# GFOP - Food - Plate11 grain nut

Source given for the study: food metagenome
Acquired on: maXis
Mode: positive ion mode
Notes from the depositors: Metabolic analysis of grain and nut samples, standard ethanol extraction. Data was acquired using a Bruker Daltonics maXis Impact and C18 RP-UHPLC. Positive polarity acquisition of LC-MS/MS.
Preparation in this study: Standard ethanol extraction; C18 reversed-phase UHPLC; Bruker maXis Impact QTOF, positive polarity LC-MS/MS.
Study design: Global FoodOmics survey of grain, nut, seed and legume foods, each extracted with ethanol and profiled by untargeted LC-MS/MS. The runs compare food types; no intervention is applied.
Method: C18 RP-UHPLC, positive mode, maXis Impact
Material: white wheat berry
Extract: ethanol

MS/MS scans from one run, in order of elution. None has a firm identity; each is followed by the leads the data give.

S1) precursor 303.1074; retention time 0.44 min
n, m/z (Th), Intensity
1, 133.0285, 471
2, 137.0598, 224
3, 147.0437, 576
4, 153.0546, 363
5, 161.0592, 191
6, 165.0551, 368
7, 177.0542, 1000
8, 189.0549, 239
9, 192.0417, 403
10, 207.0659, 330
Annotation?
Ion formula probably C13H19O8+. The call may need more than this one scan.
Candidates for C13H18O8 [M+H]+, with the chance of each: 11% Tachioside, COc1cc(OC2OC(CO)C(O)C(O)C2O)ccc1O; 89% other
Peak formulas, by exact mass: 133.0285 C8H5O2+ loss of C5H14O6; 137.0598 C8H9O2+ loss of C5H10O6; 147.0437 C9H7O2+ loss of C4H12O6; 153.0546 C8H9O3+ loss of C5H10O5; 165.0551 C9H9O3+ loss of C4H10O5; 189.0549 C11H9O3+ loss of C2H10O5; 192.0417 C10H8O4+•; 207.0659 C11H11O4+ loss of C2H8O4

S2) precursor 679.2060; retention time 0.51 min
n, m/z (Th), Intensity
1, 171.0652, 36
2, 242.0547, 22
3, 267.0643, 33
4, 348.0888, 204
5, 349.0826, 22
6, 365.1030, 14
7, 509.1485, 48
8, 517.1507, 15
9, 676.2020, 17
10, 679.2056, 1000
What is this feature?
Ion formula C26H40NaO19+; adduct and structure open. This ion alone may not settle the call.

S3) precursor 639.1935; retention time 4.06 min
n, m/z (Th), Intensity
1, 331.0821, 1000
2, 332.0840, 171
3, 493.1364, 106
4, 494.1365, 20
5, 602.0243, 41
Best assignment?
Tentatively Tricin 7-rutinoside, COc1cc(-c2cc(=O)c3c(O)cc(OC4OC(COC5OC(C)C(O)C(O)C5O)C(O)C(O)C4O)cc3o2)cc(OC)c1O or a related isomer (C29H34O16, [M+H]+).
Candidates for C29H34O16 [M+H]+, with the chance of each: 34% Tricin 7-rutinoside, COc1cc(-c2cc(=O)c3c(O)cc(OC4OC(COC5OC(C)C(O)C(O)C5O)C(O)C(O)C4O)cc3o2)cc(OC)c1O; 66% other
Peak formulas, by exact mass: 331.0821 C17H15O7+; 493.1364 C23H25O12+ loss of C6H10O4

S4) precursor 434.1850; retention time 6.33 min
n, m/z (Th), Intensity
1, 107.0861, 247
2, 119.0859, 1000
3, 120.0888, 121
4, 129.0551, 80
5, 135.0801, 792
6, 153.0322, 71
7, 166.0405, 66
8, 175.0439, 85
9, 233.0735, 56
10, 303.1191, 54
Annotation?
Small ions: 129.0551 C6H9O3+, 119.0859 C9H11+, 107.0861 C8H11+.

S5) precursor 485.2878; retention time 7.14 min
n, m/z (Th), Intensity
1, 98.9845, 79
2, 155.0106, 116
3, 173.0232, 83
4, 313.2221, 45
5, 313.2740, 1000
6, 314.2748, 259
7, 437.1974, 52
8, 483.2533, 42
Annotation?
Likely the lipid LPG 16:0 (C22H45O9P, [M+H]+).
Peak formulas, by exact mass: 98.9845 H4O4P+; 155.0106 C3H8O5P+; 313.2740 C19H37O3+ loss of C3H9O6P

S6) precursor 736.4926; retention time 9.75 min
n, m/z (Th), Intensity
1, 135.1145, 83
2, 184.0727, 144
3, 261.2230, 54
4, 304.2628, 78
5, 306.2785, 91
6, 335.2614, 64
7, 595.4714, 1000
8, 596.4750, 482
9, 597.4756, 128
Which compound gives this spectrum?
Ion formula C41H71NO8P+; adduct and structure open.

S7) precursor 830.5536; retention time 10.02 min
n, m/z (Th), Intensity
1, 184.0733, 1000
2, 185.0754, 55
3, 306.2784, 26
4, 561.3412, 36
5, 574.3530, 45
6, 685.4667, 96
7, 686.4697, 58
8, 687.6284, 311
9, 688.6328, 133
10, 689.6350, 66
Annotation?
Ion formula probably C44H81NO11P+.
Peak formulas, by exact mass: 184.0733 C5H15NO4P+; 574.3530 C29H53NO8P+; 685.4667 C34H70O11P+ loss of C10H11N

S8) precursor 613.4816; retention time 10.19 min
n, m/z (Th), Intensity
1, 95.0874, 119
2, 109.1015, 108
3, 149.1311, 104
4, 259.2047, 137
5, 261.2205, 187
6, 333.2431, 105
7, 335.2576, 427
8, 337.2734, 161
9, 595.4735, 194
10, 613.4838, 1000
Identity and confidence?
Ion formula C39H65O5+; adduct and structure open. This scan alone may not settle the call.

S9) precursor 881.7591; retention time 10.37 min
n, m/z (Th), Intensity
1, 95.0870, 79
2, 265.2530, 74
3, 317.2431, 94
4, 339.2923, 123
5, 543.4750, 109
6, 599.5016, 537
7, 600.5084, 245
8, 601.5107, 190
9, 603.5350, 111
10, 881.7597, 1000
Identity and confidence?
Ion formula probably C57H101O6+. This scan alone may not settle the call.

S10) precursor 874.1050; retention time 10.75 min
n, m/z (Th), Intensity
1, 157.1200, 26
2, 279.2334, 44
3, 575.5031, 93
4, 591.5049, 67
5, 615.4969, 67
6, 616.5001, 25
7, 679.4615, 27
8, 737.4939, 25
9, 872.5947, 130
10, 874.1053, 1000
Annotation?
Not annotated.

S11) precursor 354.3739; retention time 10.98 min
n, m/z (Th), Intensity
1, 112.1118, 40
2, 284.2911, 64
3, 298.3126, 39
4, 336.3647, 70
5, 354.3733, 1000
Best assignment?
Ion C23H48NO+, likely [M+H]+ of C23H47NO; structure open.
Peak formulas, by exact mass: 112.1118 C7H14N+; 298.3126 C19H40NO+ loss of C4H8; 336.3647 C23H46N+ loss of H2O; 354.3733 C23H48NO+ (precursor)

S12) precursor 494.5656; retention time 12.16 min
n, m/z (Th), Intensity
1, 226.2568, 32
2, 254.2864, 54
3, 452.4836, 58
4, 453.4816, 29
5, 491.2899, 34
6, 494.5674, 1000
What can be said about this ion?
Ion formula probably C34H72N+.

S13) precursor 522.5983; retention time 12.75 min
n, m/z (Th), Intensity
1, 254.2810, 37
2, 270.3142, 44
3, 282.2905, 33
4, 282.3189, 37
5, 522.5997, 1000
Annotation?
Ion formula probably C36H76N+.

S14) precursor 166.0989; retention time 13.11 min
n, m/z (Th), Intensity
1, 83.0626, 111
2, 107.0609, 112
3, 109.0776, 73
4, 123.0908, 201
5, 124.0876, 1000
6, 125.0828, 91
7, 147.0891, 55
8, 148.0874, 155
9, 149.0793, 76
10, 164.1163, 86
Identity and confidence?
Ion C8H12N3O+, likely [M+H]+ of C8H11N3O; structure open.
Peak formulas, by exact mass: 107.0609 C6H7N2+ loss of C2H5NO; 124.0876 C6H10N3+ loss of C2H2O; 148.0874 C8H10N3+ loss of H2O
